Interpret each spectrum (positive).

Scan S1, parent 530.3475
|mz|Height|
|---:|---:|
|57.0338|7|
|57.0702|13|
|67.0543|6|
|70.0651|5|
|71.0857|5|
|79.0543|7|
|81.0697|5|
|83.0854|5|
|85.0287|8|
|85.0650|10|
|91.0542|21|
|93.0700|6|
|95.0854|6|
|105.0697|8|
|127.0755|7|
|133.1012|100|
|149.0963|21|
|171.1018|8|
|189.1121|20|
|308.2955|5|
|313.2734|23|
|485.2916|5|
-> Ion C31H48NO6+, likely [M+NH4]+ of C31H44O6; structure open. Confidence 0.87. Observed at 526 s.
Annotated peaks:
- 57.0338 = C3H5O+
- 57.0702 = C4H9+
- 67.0543 = C5H7+
- 71.0857 = C5H11+
- 79.0543 = C6H7+
- 81.0697 = C6H9+
- 83.0854 = C6H11+
- 85.0287 = C4H5O2+
- 85.0650 = C5H9O+
- 91.0542 = C7H7+
- 93.0700 = C7H9+
- 95.0854 = C7H11+
- 105.0697 = C8H9+
- 127.0755 = C7H11O2+
- 133.1012 = C10H13+
- 149.0963 = C10H13O+
- 171.1018 = C9H15O3+
- 189.1121 = C9H17O4+
- 308.2955 = C20H38NO+
- 313.2734 = C19H37O3+
- 485.2916 = C29H41O6+ loss of C2H7N

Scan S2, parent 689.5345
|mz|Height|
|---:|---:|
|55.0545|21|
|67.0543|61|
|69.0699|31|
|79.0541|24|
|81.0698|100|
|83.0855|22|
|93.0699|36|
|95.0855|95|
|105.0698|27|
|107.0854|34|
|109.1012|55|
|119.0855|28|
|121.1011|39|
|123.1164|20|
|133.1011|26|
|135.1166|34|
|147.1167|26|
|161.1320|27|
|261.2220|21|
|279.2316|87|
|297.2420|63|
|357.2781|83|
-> Small ions: 147.1167 C11H15+, 135.1166 C10H15+, 133.1011 C10H13+, 123.1164 C9H15+, 121.1011 C9H13+, 119.0855 C9H11+, 109.1012 C8H13+, 107.0854 C8H11+, 105.0698 C8H9+, 95.0855 C7H11+, 93.0699 C7H9+, 83.0855 C6H11+, 81.0698 C6H9+, 79.0541 C6H7+, 69.0699 C5H9+, 67.0543 C5H7+, 55.0545 C4H7+. Candidate ion formulas, none certain: C42H73O7+ (96% of fragment height). Observed at 527 s.

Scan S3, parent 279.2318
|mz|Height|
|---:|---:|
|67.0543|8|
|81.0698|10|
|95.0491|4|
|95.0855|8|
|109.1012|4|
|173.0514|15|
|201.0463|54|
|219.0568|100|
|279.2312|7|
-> Composition C18H31O2+; not identified further. May be an in-source fragment. Observed at 528 s.

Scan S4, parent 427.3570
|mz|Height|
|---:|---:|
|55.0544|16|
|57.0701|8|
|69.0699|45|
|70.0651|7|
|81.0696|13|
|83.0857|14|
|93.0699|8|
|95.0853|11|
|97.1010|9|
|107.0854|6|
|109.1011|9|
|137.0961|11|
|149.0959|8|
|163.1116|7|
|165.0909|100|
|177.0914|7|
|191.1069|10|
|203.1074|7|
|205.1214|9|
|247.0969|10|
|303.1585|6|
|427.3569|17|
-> Ion C29H47O2+, likely [M+H]+ of C29H46O2; structure open. Confidence 0.84. Observed at 529 s.
Structure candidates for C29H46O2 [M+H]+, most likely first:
- CC(C)=CCCC(C)=CCCC(C)CCCC1(C)CCc2c(C)c(O)c(C)c(C)c2O1 0.49
- other 0.51
Annotated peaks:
- 55.0544 = C4H7+
- 57.0701 = C4H9+
- 69.0699 = C5H9+
- 81.0696 = C6H9+
- 83.0857 = C6H11+
- 93.0699 = C7H9+
- 95.0853 = C7H11+
- 97.1010 = C7H13+
- 107.0854 = C8H11+
- 109.1011 = C8H13+
- 137.0961 = C9H13O+
- 149.0959 = C10H13O+
- 163.1116 = C11H15O+
- 165.0909 = C10H13O2+
- 177.0914 = C11H13O2+
- 191.1069 = C12H15O2+
- 203.1074 = C13H15O2+
- 427.3569 = C29H47O2+ precursor

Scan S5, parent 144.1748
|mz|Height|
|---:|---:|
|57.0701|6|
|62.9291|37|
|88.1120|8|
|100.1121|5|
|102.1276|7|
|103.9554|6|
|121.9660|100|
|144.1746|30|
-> Best ion formula, uncertain: C9H22N+. Some main peaks are unassigned, so the spectrum may be mixed. Observed at 530 s.

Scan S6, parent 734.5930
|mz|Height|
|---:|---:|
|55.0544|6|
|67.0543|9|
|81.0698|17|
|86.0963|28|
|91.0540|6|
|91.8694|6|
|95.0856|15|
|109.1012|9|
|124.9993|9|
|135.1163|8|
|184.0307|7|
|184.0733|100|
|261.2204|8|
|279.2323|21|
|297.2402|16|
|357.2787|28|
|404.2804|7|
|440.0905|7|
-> Small ions: 109.1012 C8H13+, 95.0856 C7H11+, 91.0540 C7H7+, 86.0963 C5H12N+, 81.0698 C6H9+, 67.0543 C5H7+, 55.0544 C4H7+. Observed at 531 s.

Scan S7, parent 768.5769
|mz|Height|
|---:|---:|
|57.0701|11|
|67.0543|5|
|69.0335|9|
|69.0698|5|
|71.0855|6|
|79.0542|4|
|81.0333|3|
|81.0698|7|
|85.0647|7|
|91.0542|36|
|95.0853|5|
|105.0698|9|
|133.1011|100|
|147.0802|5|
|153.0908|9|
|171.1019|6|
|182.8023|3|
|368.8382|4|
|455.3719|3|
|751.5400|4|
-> Ion C47H78NO7+, likely [M+NH4]+ of C47H74O7; structure open. Confidence 0.77. Observed at 532 s.
Structure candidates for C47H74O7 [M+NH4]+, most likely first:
- CCCCCCCCCCCCCCCCCC(=O)OCC(O)C1OC(c2ccc(CCC)cc2)OC2C(CCC)OC(c3ccc(CCC)cc3)OC12 (in silico) 0.08
- CCCCCCCCCCCCCCCCCC(=O)OC(CO)C1OC(c2ccc(CCC)cc2)OC2C(CCC)OC(c3ccc(CCC)cc3)OC12 (in silico) 0.05
- other 0.87
Annotated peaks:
- 57.0701 = C4H9+
- 67.0543 = C5H7+
- 69.0335 = C4H5O+
- 69.0698 = C5H9+
- 71.0855 = C5H11+
- 79.0542 = C6H7+
- 81.0698 = C6H9+
- 85.0647 = C5H9O+
- 91.0542 = C7H7+
- 95.0853 = C7H11+
- 105.0698 = C8H9+
- 133.1011 = C10H13+
- 147.0802 = C10H11O+
- 153.0908 = C9H13O2+
- 171.1019 = C9H15O3+

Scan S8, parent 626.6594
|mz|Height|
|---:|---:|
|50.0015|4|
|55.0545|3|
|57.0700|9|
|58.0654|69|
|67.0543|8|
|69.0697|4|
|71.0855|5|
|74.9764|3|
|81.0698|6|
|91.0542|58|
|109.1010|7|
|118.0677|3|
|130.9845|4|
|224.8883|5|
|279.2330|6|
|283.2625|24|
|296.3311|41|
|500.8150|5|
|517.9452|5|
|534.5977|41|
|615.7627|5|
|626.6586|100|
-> Tentatively benzyl-methyl-dioctadecylazanium, CCCCCCCCCCCCCCCCCC[N+](C)(CCCCCCCCCCCCCCCCCC)Cc1ccccc1 or a related isomer (C44H84N, [M]+). Confidence 0.64. Observed at 532 s.
Structure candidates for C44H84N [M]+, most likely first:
- benzyl-methyl-dioctadecylazanium, CCCCCCCCCCCCCCCCCC[N+](C)(CCCCCCCCCCCCCCCCCC)Cc1ccccc1 0.64
- other 0.36
Annotated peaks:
- 55.0545 = C4H7+
- 57.0700 = C4H9+
- 58.0654 = C3H8N+
- 67.0543 = C5H7+
- 69.0697 = C5H9+
- 71.0855 = C5H11+
- 81.0698 = C6H9+
- 91.0542 = C7H7+
- 109.1010 = C8H13+
- 296.3311 = C20H42N+
- 534.5977 = C37H76N+ loss of C7H8
- 626.6586 = C44H84N+ precursor

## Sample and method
Species: Mus musculus
Instrument: Q Exactive
Study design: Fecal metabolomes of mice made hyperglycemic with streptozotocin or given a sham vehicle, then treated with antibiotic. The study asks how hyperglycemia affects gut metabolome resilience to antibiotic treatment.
Strain: C57BL/6J
Method: Q Exactive
Material: feces
Study: Hyperglycemic Gut Antibiotic Resilience
Tags: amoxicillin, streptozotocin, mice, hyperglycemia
